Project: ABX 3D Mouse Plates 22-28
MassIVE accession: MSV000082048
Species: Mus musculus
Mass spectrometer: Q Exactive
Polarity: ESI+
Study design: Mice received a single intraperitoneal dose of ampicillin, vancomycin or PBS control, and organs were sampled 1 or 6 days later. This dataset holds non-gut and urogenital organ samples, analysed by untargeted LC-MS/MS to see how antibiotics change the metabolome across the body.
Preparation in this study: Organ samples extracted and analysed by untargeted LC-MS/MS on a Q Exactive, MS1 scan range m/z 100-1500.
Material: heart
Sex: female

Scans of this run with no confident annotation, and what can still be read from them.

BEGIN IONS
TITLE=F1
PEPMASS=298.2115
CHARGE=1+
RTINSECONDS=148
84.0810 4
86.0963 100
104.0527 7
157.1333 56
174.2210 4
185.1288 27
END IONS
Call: Ion C15H28N3O3+, likely [M+H]+ of C15H27N3O3; structure open.

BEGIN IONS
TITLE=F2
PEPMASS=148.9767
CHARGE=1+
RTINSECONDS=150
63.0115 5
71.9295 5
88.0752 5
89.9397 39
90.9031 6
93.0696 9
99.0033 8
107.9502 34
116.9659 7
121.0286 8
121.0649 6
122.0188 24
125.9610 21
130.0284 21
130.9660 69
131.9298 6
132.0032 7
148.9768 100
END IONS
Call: Likely inorganic or metal-containing ion.

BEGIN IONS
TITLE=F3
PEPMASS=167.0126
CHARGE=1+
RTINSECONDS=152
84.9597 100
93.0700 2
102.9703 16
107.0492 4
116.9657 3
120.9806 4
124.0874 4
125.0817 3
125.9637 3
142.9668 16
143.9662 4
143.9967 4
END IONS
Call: Reads as calcium adduct ion (CaC5H7N2O2+).

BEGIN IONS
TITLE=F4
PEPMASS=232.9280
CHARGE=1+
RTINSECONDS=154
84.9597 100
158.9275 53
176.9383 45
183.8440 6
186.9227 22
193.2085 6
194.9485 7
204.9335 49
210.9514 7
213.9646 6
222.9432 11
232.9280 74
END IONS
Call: Likely inorganic or metal-containing ion.

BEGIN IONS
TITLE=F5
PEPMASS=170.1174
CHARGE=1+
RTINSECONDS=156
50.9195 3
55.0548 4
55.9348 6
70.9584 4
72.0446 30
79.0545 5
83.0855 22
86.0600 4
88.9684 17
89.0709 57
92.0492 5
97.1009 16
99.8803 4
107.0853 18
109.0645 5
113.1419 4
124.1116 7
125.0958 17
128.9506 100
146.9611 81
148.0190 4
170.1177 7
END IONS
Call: Neutral losses: CH3NO to 125.0958. The ion is C9H16NO2+. Much of the strong signal is not assigned to this ion.

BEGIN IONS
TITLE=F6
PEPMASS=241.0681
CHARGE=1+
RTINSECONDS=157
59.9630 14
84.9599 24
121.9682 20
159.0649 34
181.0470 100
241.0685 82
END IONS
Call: Neutral losses: C2H4O2 to 181.0470. [M+Na]+ of C9H14O6; best candidate, uncertain: triacetin, CC(=O)OCC(COC(C)=O)OC(C)=O. This scan alone may not settle the call.
Possible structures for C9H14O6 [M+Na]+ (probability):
triacetin, CC(=O)OCC(COC(C)=O)OC(C)=O 0.57
not listed 0.43

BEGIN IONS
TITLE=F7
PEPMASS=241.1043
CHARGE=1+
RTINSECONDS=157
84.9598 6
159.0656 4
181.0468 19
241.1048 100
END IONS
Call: Tentative composition C10H18NaO5+. This scan alone may not settle the call.

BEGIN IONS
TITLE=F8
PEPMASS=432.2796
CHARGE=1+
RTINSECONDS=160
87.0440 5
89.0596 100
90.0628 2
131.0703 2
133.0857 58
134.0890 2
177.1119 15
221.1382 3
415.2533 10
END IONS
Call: [M+NH4]+ of C18H38O10, probably Nonaethylene glycol, OCCOCCOCCOCCOCCOCCOCCOCCOCCO. Likely class: Organooxygen compounds.
Possible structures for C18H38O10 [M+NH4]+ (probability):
Nonaethylene glycol, OCCOCCOCCOCCOCCOCCOCCOCCOCCO 0.88
not listed 0.12

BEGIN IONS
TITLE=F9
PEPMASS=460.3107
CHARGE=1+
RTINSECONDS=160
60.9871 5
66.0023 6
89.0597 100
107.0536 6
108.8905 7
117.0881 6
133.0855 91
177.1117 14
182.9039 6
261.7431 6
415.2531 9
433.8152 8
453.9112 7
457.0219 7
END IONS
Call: [M+NH4]+ of C20H42O10; best candidate, uncertain: PEG-10EO, CCOCCOCCOCCOCCOCCOCCOCCOCCOCCO. Likely class: Organooxygen compounds.
Possible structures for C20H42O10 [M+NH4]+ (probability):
PEG-10EO, CCOCCOCCOCCOCCOCCOCCOCCOCCOCCO 0.51
not listed 0.49

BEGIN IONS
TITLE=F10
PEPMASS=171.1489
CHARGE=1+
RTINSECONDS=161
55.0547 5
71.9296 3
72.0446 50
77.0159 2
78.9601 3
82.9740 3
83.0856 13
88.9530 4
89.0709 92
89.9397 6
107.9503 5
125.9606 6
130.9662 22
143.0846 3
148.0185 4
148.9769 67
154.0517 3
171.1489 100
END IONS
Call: [M+H]+ of C9H18N2O; best candidate, uncertain: 3-Cyclohexyl-1,1-dimethylurea, CN(C)C(=O)NC1CCCCC1.
Possible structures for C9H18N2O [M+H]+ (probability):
3-Cyclohexyl-1,1-dimethylurea, CN(C)C(=O)NC1CCCCC1 0.59
not listed 0.41

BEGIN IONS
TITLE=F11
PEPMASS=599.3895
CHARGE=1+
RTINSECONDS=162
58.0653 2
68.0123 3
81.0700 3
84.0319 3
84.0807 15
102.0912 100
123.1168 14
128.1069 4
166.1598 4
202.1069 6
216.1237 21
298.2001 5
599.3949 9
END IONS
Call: Small ions: 123.1168 C9H15+, 102.0912 C5H12NO+, 84.0807 C5H10N+. Often a marker: 84.0807 (lysine or pipecolate immonium); isomers are possible. Formula: undetermined. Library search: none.

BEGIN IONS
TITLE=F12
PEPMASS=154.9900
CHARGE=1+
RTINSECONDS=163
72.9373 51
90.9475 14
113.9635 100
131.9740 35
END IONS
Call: Likely inorganic or metal-containing ion.

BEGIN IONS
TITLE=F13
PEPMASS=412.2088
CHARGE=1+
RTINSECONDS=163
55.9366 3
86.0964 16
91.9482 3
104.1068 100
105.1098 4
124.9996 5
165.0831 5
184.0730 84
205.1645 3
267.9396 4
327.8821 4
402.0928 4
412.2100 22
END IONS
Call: A weak lead: LPC 9:1;O, C17H34NO8P, [M+H]+.

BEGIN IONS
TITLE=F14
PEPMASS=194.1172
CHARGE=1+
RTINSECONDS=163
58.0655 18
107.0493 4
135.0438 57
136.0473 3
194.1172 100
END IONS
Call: Neutral losses: C3H9N to 135.0438. Main product ions: 135.0438 C8H7O2+, 58.0655 C3H8N+. [M]+ of C11H16NO2; best candidate, uncertain: (4-carboxyphenyl)methyl-trimethylazanium, C[N+](C)(C)Cc1ccc(C(=O)O)cc1.
Possible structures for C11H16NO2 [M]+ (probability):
(4-carboxyphenyl)methyl-trimethylazanium, C[N+](C)(C)Cc1ccc(C(=O)O)cc1 0.58
(3-carboxyphenyl)methyl-trimethylazanium, C[N+](C)(C)Cc1cccc(C(=O)O)c1 0.06
not listed 0.36

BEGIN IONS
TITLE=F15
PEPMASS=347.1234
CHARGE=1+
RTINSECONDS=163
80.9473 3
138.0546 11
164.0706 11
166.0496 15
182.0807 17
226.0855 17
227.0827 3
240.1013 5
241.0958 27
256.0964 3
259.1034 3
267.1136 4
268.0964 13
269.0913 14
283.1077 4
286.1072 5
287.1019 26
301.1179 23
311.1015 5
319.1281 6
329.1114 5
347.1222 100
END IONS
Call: Neutral losses: CO to 319.1281, CH2O2 to 301.1179, C2H4O2 to 287.1019, CH2O2 + H2O to 283.1077. Fragment formulas: 301.1179 C16H17N2O4+, 287.1019 C15H15N2O4+, 241.0958 C14H13N2O2+, 226.0855 C14H12NO2+, 182.0807 C9H12NO3+, 166.0496 C8H8NO3+. Ion C17H19N2O6+, likely [M+H]+ of C17H18N2O6; structure open.
